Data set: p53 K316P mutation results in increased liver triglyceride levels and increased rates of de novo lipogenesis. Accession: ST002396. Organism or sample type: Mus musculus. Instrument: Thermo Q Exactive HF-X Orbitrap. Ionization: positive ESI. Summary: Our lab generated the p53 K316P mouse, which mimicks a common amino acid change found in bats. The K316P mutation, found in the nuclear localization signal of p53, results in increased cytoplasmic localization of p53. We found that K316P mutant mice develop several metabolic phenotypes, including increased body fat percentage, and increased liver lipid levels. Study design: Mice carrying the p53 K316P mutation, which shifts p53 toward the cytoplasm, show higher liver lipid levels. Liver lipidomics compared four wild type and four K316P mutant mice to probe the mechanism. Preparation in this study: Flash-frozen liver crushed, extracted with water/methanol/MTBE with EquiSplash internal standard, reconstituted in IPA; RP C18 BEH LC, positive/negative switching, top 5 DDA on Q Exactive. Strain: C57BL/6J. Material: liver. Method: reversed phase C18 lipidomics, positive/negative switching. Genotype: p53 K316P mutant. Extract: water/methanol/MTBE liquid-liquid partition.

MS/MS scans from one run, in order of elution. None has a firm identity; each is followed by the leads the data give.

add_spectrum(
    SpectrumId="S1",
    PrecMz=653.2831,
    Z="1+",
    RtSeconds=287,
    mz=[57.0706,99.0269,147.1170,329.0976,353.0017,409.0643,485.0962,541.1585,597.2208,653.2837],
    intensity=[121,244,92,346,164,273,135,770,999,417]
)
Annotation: Mass differences fit C4H8 to 597.2208. Low-mass fragments fit 147.1170 C11H15+, 57.0706 C4H9+.

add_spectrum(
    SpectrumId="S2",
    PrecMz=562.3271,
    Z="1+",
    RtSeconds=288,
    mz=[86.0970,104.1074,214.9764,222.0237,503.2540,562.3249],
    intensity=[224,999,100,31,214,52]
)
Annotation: Tentatively the lipid LPC 18:0 (C26H54NO7P, [M+K]+). Estimated probability 0.56.
Fragment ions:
562.3249 = precursor
503.2540 = C23H45KO7P+ (C3H9N lost)
104.1074 = C5H14NO+
86.0970 = C5H12N+

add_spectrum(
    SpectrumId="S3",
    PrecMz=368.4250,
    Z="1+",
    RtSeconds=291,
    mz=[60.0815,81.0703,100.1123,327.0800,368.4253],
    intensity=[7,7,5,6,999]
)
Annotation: Tentative composition C25H54N+.

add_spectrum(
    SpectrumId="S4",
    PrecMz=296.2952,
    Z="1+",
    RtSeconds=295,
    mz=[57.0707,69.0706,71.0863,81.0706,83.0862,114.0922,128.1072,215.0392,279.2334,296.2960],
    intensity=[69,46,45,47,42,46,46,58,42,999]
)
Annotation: Tentatively the lipid FA 19:1 amide (C19H37NO, [M+H]+). Estimated probability 0.55.
Fragment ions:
296.2960 = precursor
128.1072 = C7H14NO+
114.0922 = C6H12NO+
83.0862 = C6H11+
81.0706 = C6H9+
71.0863 = C5H11+
69.0706 = C5H9+
57.0707 = C4H9+

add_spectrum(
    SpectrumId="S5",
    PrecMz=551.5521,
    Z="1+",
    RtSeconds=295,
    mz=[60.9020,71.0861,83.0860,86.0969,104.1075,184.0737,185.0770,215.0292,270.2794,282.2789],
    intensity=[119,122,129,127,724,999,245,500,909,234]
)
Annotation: Low-mass fragments fit 104.1075 C5H14NO+, 86.0969 C5H12N+, 83.0860 C6H11+, 71.0861 C5H11+.

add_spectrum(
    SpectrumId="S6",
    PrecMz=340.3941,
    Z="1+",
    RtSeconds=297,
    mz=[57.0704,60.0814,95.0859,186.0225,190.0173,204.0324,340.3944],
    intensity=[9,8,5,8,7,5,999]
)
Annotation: Tentative composition C23H50N+. This scan alone may not settle the call.

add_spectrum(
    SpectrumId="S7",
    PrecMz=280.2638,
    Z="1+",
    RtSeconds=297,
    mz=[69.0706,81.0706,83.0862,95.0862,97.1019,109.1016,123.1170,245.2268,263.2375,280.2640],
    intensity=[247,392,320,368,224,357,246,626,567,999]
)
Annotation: Tentatively the lipid FA 18:2 amide (C18H33NO, [M+H]+). Estimated probability 0.56.
Fragment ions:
280.2640 = precursor
263.2375 = C18H31O+ (NH3 lost)
245.2268 = C18H29+ (H2O + NH3 lost)
123.1170 = C9H15+
109.1016 = C8H13+
97.1019 = C7H13+
95.0862 = C7H11+
83.0862 = C6H11+
81.0706 = C6H9+
69.0706 = C5H9+

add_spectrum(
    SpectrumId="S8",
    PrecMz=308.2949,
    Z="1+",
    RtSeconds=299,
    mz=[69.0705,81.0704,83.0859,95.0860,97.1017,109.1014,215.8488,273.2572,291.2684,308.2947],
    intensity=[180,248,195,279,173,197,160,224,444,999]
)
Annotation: Tentatively the lipid FA 20:2 amide (C20H37NO, [M+H]+). Estimated probability 0.58.
Fragment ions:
308.2947 = precursor
291.2684 = C20H35O+ (NH3 lost)
109.1014 = C8H13+
97.1017 = C7H13+
95.0860 = C7H11+
83.0859 = C6H11+
81.0704 = C6H9+
69.0705 = C5H9+

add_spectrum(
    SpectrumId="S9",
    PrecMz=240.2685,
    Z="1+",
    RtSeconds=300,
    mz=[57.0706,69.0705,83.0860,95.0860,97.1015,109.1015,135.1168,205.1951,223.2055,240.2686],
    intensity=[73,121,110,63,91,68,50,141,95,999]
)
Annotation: Likely formula C16H33N ([M+H]+, ion C16H34N+). Estimated probability 0.72. The spectrum may be mixed.
Fragment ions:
240.2686 = precursor
109.1015 = C8H13+
97.1015 = C7H13+
95.0860 = C7H11+
83.0860 = C6H11+
69.0705 = C5H9+
57.0706 = C4H9+

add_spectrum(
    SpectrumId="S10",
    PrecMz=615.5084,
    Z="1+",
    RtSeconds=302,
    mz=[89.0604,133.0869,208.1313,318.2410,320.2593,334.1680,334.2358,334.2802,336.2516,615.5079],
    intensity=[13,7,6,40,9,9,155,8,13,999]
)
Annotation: Tentative composition C36H68N2NaO4+. Estimated probability 0.65.
Ranked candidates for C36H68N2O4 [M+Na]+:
CCCCCCCCC=CCCCCCCCC(=O)NOONC(=O)CCCCCCCC=CCCCCCCCC (in silico), p=0.16
not listed, p=0.84
Fragment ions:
615.5079 = precursor
336.2516 = C18H35NNaO3+
334.2358 = C18H33NNaO3+
320.2593 = C20H34NO2+
318.2410 = C18H33NNaO2+
208.1313 = C10H19NNaO2+

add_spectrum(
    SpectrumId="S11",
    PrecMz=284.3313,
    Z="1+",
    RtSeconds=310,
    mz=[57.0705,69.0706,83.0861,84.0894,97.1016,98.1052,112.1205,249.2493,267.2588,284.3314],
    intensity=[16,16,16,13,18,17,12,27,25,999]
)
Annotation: Tentative composition C19H42N+. The call may need more than this one scan.

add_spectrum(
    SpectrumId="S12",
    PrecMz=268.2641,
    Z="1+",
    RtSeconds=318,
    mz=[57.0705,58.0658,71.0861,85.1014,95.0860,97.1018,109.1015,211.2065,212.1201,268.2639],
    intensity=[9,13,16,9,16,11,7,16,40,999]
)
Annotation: The ion is C17H34NO+. Estimated probability 1.00.
Fragment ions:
268.2639 = precursor
211.2065 = C14H27O+ (C3H7N lost)
109.1015 = C8H13+
97.1018 = C7H13+
95.0860 = C7H11+
85.1014 = C6H13+
71.0861 = C5H11+
58.0658 = C3H8N+
57.0705 = C4H9+

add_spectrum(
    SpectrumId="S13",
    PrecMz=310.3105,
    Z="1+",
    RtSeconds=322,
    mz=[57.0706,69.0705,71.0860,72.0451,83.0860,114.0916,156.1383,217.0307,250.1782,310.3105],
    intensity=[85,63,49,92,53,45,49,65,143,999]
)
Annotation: The ion is C20H40NO+. Estimated probability 0.99.
Fragment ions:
310.3105 = precursor
156.1383 = C9H18NO+
114.0916 = C6H12NO+
83.0860 = C6H11+
72.0451 = C3H6NO+
71.0860 = C5H11+
69.0705 = C5H9+
57.0706 = C4H9+

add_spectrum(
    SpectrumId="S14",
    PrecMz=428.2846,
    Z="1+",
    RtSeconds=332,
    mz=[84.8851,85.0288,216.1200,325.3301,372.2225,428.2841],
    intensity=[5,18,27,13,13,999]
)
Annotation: Mass differences fit C4H8 to 372.2225. Low-mass fragments fit 85.0288 C4H5O2+.

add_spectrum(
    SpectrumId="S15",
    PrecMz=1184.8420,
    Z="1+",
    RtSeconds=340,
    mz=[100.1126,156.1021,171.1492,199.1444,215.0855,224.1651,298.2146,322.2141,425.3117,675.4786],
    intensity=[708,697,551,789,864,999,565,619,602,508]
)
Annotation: [M+H]+ of C62H109N11O11; a weak lead is CC=CCC(C)C=C1C(=O)NC(CC)C(=O)N(C)CC(=O)N(C)C(CC(C)C)C(=O)NC(C(C)C)C(=O)N(C)C(CC(C)C)C(=O)NC(C)C(=O)NC(C)C(=O)N(C)C(CC(C)C)C(=O)N(C)C(CC(C)C)C(=O)N(C)C(C(C)C)C(=O)N1C or something close to it. Estimated probability 0.52.
Ranked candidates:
CC=CCC(C)C=C1C(=O)NC(CC)C(=O)N(C)CC(=O)N(C)C(CC(C)C)C(=O)NC(C(C)C)C(=O)N(C)C(CC(C)C)C(=O)NC(C)C(=O)NC(C)C(=O)N(C)C(CC(C)C)C(=O)N(C)C(CC(C)C)C(=O)N(C)C(C(C)C)C(=O)N1C as [M+H]+, p=0.21
CC=CCC(C)C1CC(C)C2C(=O)N(C)C1C(=O)NC(CC)C(=O)N(C)CC(=O)N(C)C(CC(C)C)C(=O)NC(C(C)C)C(=O)N(C)C(CC(C)C)C(=O)NC(C)C(=O)NC(C)C(=O)N(C)C(CC(C)C)C(=O)N(C)C(CC(C)C)C(=O)N2C as [M+H]+, p=0.05
Isocyclosporin A, CC=CCC(C)C1OC(=O)C(C(C)C)N(C)C(=O)C(CC(C)C)N(C)C(=O)C(CC(C)C)N(C)C(=O)C(C)NC(=O)C(C)NC(=O)C(CC(C)C)N(C)C(=O)C(C(C)C)NC(=O)C(CC(C)C)N(C)C(=O)CN(C)C(=O)C(CC)NC(=O)C1NC as [M+H-H2O]+, p=0.03
not listed, p=0.71
Fragment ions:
322.2141 = C17H28N3O3+
224.1651 = C13H22NO2+
199.1444 = C10H19N2O2+
171.1492 = C9H19N2O+
156.1021 = C8H14NO2+
100.1126 = C6H14N+

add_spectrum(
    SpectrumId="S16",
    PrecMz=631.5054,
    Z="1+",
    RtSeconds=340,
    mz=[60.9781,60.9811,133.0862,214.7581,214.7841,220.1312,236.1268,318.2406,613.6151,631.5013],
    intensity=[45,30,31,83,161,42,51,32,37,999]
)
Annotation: Reads as inorganic or metal-containing ion. Estimated probability 0.65.

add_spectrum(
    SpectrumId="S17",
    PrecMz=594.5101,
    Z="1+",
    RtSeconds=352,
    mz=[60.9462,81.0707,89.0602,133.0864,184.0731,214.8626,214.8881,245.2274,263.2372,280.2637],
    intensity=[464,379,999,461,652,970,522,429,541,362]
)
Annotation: Low-mass fragments fit 133.0864 C6H13O3+, 89.0602 C4H9O2+, 81.0707 C6H9+.

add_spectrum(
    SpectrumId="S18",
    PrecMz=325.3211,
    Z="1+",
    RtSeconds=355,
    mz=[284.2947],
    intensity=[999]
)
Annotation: Tentative composition C20H41N2O+. Estimated probability 0.64.
Fragment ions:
284.2947 = C18H38NO+ (C2H3N lost)

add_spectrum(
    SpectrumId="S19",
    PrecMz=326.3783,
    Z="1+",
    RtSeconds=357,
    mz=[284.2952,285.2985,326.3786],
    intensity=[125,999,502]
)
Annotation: The ion is C22H48N+. This scan alone may not settle the call. Some main peaks are unassigned, so the spectrum may be mixed.

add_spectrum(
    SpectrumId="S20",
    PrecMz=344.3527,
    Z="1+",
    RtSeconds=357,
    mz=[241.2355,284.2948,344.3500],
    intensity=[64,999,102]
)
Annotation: Tentative composition C21H46NO2+. Estimated probability 0.59.
Fragment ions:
344.3500 = precursor
284.2948 = C18H38NO+ (C3H8O lost)

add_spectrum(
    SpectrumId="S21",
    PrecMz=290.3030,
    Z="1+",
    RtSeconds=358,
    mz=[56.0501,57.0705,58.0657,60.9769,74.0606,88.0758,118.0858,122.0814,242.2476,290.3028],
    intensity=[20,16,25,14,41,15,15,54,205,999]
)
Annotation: Low-mass fragments fit 88.0758 C4H10NO+, 74.0606 C3H8NO+, 58.0657 C3H8N+, 57.0705 C4H9+, 56.0501 C3H6N+.

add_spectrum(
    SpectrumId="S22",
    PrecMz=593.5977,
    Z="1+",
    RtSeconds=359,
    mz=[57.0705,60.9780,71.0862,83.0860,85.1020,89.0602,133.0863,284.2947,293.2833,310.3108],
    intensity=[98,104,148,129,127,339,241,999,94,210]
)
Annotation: Tentative composition C38H77N2O2+. Estimated probability 0.67.
Fragment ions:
310.3108 = C20H40NO+
284.2947 = C18H38NO+
85.1020 = C6H13+
83.0860 = C6H11+
71.0862 = C5H11+
57.0705 = C4H9+

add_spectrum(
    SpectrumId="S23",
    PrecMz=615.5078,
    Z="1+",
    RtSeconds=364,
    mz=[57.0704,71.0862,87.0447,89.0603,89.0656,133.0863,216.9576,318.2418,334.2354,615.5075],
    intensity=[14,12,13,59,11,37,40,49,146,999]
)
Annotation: Tentative composition C36H68N2NaO4+. Estimated probability 0.65.
Ranked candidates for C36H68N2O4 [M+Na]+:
CCCCCCCCC=CCCCCCCCC(=O)NOONC(=O)CCCCCCCC=CCCCCCCCC (in silico), p=0.16
not listed, p=0.84
Fragment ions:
615.5075 = precursor
334.2354 = C18H33NNaO3+
318.2418 = C18H33NNaO2+
87.0447 = C4H7O2+
71.0862 = C5H11+
57.0704 = C4H9+

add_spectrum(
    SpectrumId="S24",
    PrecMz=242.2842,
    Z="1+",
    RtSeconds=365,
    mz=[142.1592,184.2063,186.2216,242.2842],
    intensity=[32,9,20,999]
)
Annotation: [M]+ of C16H36N; probably Tetrabutylammonium, CCCC[N+](CCCC)(CCCC)CCCC or a near isomer. Class: Organonitrogen compounds. Estimated probability 0.88.
Ranked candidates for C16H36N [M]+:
Tetrabutylammonium, CCCC[N+](CCCC)(CCCC)CCCC, p=0.48
not listed, p=0.52
Fragment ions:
242.2842 = precursor
186.2216 = C12H28N+ (C4H8 lost)
184.2063 = C12H26N+ (C4H10 lost)
142.1592 = C9H20N+

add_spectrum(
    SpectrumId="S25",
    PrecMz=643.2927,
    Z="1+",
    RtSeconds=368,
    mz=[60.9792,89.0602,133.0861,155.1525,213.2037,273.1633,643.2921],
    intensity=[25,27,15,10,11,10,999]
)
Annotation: Likely formula C33H50O7P2 ([M+Na]+, ion C33H50NaO7P2+). Class: Benzene and substituted derivatives. This ion alone may not settle the call. Estimated probability 0.89.

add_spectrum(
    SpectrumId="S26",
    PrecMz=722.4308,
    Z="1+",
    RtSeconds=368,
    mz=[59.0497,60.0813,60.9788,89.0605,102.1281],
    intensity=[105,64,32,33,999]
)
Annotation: Low-mass fragments fit 102.1281 C6H16N+, 60.0813 C3H10N+, 59.0497 C3H7O+. Candidate ion formulas, none certain: C35H64NO14+, score 0.23.

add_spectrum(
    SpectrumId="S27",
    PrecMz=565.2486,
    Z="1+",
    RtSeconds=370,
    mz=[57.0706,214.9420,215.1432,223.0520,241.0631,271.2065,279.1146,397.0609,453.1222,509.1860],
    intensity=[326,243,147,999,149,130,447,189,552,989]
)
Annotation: Tentative composition C29H43O7P2+. Estimated probability 0.58.
Fragment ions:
509.1860 = C25H35O7P2+ (C4H8 lost)
453.1222 = C21H27O7P2+
397.0609 = C17H19O7P2+
279.1146 = C15H20O3P+
271.2065 = C19H27O+
241.0631 = C11H14O4P+
223.0520 = C11H12O3P+
215.1432 = C15H19O+
57.0706 = C4H9+

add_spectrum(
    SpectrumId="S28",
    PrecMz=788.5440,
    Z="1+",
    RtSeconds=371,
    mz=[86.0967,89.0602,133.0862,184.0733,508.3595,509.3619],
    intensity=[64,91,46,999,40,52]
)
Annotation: Probably PS 36:2, C42H78NO10P, as [M+H]+. Estimated probability 0.81.
Fragment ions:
509.3619 = C26H54O7P+
184.0733 = C5H15NO4P+
86.0967 = C5H12N+

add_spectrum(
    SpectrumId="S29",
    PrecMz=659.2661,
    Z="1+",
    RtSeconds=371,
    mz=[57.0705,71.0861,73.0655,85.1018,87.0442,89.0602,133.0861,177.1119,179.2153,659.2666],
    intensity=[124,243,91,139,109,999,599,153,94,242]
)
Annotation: Likely formula C33H50O7P2 ([M+K]+, ion C33H50KO7P2+). Class: Benzene and substituted derivatives. This ion alone may not settle the call. Estimated probability 0.89.
Fragment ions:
659.2666 = precursor
87.0442 = C4H7O2+
85.1018 = C6H13+
73.0655 = C4H9O+
71.0861 = C5H11+
57.0705 = C4H9+

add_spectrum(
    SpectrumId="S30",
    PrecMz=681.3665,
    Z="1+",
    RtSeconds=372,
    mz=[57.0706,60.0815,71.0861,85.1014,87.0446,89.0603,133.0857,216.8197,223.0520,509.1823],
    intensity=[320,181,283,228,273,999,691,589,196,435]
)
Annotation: Low-mass fragments fit 89.0603 C4H9O2+, 87.0446 C4H7O2+, 85.1014 C6H13+, 71.0861 C5H11+, 60.0815 C3H10N+, 57.0706 C4H9+. The spectrum may be mixed.
